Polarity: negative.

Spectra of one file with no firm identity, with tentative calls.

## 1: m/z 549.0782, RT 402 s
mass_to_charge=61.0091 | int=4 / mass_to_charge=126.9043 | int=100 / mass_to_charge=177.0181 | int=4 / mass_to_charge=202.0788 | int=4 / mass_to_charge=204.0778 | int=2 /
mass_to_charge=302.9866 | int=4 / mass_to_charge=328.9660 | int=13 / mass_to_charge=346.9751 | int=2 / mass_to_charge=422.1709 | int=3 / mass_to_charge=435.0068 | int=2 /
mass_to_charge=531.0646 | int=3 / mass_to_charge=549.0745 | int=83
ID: Reads as inorganic or metal-containing ion.

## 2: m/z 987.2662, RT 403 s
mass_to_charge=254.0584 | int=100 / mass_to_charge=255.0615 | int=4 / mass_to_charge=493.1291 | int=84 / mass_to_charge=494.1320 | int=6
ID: Tentative composition C60H43O14-. Class: Anthracenes. This ion alone may not settle the call.
Fragment ions: 493.1291: C30H21O7- | 254.0584: C15H10O4-•

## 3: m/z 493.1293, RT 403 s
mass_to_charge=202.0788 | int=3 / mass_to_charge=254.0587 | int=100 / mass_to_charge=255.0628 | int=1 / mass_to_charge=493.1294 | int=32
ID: Tentatively Palmidin C, Cc1cc(O)c2c(c1)C(C1c3cc(C)cc(O)c3C(=O)c3c(O)cc(O)cc31)c1cccc(O)c1C2=O or a related isomer (C30H22O7, [M-H]-). Class: Anthracenes.
Possible structures for C30H22O7 [M-H]- (probability): Palmidin C, Cc1cc(O)c2c(c1)C(C1c3cc(C)cc(O)c3C(=O)c3c(O)cc(O)cc31)c1cccc(O)c1C2=O, p=39% | other, p=61%
Fragment ions: 493.1294: precursor | 254.0587: C15H10O4-•

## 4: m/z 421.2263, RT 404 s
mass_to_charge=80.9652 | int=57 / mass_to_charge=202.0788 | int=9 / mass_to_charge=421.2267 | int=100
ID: Tentatively Docusate, CCCCC(CC)COC(=O)CC(C(=O)OCC(CC)CCCC)S(=O)(=O)O (C20H38O7S, [M-H]-). Class: Fatty Acyls.
Possible structures for C20H38O7S [M-H]- (probability): Docusate, CCCCC(CC)COC(=O)CC(C(=O)OCC(CC)CCCC)S(=O)(=O)O, p=54% | 1,4-dioctoxy-1,4-dioxobutane-2-sulfonic acid, CCCCCCCCOC(=O)CC(C(=O)OCCCCCCCC)S(=O)(=O)O, p=6% | 1,4-di(octan-4-yloxy)-1,4-dioxobutane-2-sulfonic acid, CCCCC(CCC)OC(=O)CC(C(=O)OC(CCC)CCCC)S(=O)(=O)O, p=5% | 2,3-bis(2-ethylhexyl)-2-sulfobutanedioic acid, CCCCC(CC)CC(C(=O)O)C(CC(CC)CCCC)(C(=O)O)S(=O)(=O)O, p=4% | 1,4-di(octan-3-yloxy)-1,4-dioxobutane-2-sulfonic acid, CCCCCC(CC)OC(=O)CC(C(=O)OC(CC)CCCCC)S(=O)(=O)O, p=4% | other, p=27%
Fragment ions: 421.2267: precursor | 80.9652: HO3S-

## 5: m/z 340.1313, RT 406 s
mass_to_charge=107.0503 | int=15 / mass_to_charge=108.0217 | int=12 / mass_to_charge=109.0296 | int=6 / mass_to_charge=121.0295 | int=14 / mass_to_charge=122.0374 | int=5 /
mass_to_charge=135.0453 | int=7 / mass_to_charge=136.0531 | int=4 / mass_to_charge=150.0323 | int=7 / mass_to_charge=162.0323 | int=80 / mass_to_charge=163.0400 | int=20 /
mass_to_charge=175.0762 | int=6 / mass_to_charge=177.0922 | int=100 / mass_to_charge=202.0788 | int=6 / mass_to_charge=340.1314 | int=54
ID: By mass alone: 109.0296 C6H5O2-, 107.0503 C7H7O-. Candidate ion formulas, none certain: C16H23NO5P- 0.43.

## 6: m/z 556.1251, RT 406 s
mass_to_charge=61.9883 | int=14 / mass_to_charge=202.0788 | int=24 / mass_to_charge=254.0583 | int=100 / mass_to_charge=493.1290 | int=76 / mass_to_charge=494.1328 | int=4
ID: Candidate ion formulas, none certain: C30H22NO10- 0.85.

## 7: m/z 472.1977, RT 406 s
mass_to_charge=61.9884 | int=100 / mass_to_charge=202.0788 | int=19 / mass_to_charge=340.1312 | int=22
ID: Tentative composition C25H30NO8-.
Fragment ions: 340.1312: C20H20O5-•

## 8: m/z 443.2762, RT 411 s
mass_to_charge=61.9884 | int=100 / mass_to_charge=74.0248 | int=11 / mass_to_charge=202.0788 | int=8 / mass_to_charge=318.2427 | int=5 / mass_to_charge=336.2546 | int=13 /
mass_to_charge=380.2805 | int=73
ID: Candidate ion formulas, none certain: C22H39N2O7- 0.80. If C22H39N2O7-: main product ions: 336.2546 C20H34NO3-, 74.0248 C2H4NO2-.
